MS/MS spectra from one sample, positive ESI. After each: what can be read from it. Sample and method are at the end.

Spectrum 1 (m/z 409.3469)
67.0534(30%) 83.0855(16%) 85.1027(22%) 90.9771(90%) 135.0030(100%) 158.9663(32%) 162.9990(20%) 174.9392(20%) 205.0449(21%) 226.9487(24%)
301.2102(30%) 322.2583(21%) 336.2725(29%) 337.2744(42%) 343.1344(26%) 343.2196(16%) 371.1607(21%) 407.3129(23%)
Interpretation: Small ions: 83.0855 C6H11+. No formula scored well. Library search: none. RT 38.4 min.

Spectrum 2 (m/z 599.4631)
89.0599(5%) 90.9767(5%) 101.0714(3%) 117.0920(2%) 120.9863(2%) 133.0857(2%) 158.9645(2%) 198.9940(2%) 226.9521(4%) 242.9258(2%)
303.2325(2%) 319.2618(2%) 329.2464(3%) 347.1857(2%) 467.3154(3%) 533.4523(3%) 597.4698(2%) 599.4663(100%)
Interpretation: Small ions: 101.0714 C4H9N2O+, 89.0599 C4H9O2+. No formula scored well. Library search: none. RT 38.7 min.

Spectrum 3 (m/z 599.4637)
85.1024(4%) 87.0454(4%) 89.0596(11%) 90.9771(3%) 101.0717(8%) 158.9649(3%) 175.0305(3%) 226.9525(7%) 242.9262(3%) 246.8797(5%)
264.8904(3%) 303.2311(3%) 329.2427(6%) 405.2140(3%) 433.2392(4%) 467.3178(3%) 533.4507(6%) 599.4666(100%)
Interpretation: Small ions: 101.0717 C4H9N2O+, 89.0596 C4H9O2+. No formula scored well. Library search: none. RT 38.7 min.

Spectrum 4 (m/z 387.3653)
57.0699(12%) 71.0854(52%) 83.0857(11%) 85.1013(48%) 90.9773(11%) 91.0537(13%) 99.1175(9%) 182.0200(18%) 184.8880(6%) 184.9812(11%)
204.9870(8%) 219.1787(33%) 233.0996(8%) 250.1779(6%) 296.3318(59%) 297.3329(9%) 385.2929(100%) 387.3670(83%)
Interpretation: Best ion formula, uncertain: C24H51OS+. This scan alone may not settle the call. RT 38.5 min.

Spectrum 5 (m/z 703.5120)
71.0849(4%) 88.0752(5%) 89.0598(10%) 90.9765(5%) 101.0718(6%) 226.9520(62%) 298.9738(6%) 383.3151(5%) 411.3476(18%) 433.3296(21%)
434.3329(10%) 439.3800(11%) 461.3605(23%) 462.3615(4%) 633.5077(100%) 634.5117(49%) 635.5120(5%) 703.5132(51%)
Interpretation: Small ions: 89.0598 C4H9O2+, 88.0752 C4H10NO+. No formula scored well. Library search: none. RT 38.6 min.

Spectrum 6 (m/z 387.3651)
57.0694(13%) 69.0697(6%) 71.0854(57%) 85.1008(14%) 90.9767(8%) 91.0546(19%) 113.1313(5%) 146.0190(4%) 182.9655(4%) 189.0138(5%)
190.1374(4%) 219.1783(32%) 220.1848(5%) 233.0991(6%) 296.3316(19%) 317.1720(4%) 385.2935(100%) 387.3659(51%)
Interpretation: Best ion formula, uncertain: C24H51OS+. This scan alone may not settle the call. RT 38.5 min.

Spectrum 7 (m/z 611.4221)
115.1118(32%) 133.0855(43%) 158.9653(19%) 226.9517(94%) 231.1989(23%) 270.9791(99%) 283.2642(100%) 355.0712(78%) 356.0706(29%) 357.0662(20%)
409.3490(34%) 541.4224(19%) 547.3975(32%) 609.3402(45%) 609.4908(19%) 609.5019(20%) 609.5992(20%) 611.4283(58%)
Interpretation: Small ions: 115.1118 C7H15O+. No formula scored well. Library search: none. RT 38.7 min.

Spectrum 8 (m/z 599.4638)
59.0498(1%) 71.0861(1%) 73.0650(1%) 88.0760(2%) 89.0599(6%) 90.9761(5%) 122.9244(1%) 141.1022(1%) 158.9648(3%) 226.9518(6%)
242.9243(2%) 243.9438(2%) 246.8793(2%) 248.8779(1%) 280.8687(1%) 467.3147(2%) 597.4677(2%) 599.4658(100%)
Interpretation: Small ions: 141.1022 C7H13N2O+, 89.0599 C4H9O2+, 88.0760 C4H10NO+, 73.0650 C4H9O+, 71.0861 C5H11+, 59.0498 C3H7O+. No formula scored well. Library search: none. RT 38.7 min.

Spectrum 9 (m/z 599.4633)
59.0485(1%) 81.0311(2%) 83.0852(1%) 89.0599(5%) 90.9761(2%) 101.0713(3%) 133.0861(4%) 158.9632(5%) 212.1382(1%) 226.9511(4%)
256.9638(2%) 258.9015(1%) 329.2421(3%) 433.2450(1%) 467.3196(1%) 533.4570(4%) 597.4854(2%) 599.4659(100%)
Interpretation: Small ions: 133.0861 C6H13O3+, 101.0713 C4H9N2O+, 89.0599 C4H9O2+, 83.0852 C6H11+. No formula scored well. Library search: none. RT 38.8 min.

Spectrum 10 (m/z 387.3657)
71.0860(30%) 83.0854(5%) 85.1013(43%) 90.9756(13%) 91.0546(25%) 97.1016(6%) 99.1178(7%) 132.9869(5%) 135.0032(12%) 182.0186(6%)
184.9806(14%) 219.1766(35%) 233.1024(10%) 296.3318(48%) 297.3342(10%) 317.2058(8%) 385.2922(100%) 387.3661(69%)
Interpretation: Best ion formula, uncertain: C24H51OS+. This scan alone may not settle the call. RT 38.4 min.

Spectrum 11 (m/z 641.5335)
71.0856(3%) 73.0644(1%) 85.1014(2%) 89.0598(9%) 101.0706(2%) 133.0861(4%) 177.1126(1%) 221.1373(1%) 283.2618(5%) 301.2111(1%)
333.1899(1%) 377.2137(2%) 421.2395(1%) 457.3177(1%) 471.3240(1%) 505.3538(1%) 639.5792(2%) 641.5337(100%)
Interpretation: Small ions: 133.0861 C6H13O3+, 101.0706 C4H9N2O+, 89.0598 C4H9O2+, 85.1014 C6H13+, 71.0856 C5H11+. No formula scored well. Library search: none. RT 38.3 min.

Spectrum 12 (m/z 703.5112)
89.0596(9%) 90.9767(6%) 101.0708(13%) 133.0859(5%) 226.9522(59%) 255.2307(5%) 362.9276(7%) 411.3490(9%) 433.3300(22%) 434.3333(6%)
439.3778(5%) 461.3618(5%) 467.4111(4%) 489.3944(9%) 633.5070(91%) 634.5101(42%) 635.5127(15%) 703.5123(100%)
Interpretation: Small ions: 133.0859 C6H13O3+, 101.0708 C4H9N2O+, 89.0596 C4H9O2+. No formula scored well. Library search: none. RT 38.7 min.

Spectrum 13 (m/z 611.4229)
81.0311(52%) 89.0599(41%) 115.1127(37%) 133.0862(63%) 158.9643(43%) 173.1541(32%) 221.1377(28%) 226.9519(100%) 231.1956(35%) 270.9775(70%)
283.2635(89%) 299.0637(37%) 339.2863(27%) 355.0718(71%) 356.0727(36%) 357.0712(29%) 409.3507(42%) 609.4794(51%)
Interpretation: Small ions: 173.1541 C10H21O2+, 133.0862 C6H13O3+, 89.0599 C4H9O2+. No formula scored well. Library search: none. RT 38.8 min.

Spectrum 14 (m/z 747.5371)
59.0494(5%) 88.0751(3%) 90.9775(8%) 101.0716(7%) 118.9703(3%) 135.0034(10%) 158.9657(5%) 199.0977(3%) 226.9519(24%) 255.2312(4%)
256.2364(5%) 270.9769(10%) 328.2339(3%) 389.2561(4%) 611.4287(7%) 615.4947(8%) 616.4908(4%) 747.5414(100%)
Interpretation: Small ions: 101.0716 C4H9N2O+, 59.0494 C3H7O+. No formula scored well. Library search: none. RT 38.4 min.

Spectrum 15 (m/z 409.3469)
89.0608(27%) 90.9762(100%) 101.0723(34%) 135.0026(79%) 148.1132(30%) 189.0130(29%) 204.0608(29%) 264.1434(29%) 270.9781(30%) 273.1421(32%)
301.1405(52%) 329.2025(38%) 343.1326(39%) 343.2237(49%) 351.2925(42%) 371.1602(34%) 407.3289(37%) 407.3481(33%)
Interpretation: Best ion formula, uncertain: C24H50NaOS+. This ion alone may not settle the call. RT 38.4 min.

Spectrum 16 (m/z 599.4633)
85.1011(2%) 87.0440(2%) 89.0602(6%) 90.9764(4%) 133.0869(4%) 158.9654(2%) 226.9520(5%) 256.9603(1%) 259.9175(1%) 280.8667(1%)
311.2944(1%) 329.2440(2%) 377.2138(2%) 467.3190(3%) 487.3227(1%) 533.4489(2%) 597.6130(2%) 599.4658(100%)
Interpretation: Small ions: 89.0602 C4H9O2+, 87.0440 C4H7O2+, 85.1011 C6H13+. No formula scored well. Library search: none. RT 38.8 min.

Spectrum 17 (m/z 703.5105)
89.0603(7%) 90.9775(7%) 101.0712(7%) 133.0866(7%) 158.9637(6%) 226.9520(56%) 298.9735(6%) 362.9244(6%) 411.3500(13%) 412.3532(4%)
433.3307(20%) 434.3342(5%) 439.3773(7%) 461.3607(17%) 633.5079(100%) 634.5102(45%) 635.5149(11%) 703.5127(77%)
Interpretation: Small ions: 133.0866 C6H13O3+, 101.0712 C4H9N2O+, 89.0603 C4H9O2+. No formula scored well. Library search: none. RT 38.6 min.

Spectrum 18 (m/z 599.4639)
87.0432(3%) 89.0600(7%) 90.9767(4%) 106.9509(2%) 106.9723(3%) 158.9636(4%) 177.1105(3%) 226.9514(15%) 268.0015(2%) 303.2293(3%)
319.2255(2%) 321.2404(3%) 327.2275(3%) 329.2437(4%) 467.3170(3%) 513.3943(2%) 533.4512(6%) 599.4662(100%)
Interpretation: Small ions: 89.0600 C4H9O2+. No formula scored well. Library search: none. RT 38.7 min.

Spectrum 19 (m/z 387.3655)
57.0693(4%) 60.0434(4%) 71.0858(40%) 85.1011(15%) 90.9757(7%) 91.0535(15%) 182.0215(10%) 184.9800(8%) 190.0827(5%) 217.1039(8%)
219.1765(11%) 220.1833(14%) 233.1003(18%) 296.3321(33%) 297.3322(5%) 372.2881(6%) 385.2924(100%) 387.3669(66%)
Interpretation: Best ion formula, uncertain: C24H51OS+. This scan alone may not settle the call. RT 38.4 min.

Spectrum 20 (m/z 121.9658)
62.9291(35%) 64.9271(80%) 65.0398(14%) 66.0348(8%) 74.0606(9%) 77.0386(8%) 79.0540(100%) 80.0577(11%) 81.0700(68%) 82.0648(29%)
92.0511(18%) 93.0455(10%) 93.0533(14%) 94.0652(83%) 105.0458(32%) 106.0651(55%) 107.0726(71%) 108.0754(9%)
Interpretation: No formula scored well. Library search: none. RT 38.4 min.

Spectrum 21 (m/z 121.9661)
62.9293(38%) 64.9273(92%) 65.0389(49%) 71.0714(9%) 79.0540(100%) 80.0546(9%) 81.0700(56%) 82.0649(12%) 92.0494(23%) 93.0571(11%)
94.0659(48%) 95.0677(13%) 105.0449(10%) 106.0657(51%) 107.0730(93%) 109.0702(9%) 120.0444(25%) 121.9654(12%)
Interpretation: No formula scored well. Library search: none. RT 38.5 min.

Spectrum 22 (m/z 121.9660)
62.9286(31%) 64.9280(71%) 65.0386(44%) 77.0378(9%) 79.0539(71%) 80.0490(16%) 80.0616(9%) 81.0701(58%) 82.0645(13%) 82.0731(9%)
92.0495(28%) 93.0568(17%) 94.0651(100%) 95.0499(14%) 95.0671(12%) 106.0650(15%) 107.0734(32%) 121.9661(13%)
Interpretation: No formula scored well. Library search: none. RT 38.5 min.

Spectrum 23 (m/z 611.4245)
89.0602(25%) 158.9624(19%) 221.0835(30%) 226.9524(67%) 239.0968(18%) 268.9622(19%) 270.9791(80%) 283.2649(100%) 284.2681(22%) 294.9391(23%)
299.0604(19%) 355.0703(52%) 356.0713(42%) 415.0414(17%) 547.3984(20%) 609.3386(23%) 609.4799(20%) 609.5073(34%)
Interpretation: Small ions: 89.0602 C4H9O2+. No formula scored well. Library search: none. RT 38.6 min.

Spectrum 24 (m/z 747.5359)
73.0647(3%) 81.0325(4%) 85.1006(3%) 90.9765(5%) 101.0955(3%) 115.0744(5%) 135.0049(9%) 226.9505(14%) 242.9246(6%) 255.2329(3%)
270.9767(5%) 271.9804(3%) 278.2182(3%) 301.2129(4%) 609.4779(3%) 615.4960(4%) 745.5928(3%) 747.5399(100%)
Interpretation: Losses from the precursor: C5H8O4 to 615.4960. Small ions: 73.0647 C4H9O+. No formula scored well. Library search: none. RT 38.4 min.

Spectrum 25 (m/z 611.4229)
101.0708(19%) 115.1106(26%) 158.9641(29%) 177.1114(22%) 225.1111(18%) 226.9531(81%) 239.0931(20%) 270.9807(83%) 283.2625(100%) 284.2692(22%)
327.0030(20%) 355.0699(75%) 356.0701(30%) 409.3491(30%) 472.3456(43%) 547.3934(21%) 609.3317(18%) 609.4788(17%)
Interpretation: Small ions: 101.0708 C4H9N2O+. No formula scored well. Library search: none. RT 38.7 min.

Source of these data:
Source: Pseudomonas putida
Instrument: maXis
Preparation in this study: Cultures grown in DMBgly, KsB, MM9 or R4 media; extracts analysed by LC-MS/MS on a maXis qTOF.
Medium: DMBgly
Strain: BW11M1
Dataset: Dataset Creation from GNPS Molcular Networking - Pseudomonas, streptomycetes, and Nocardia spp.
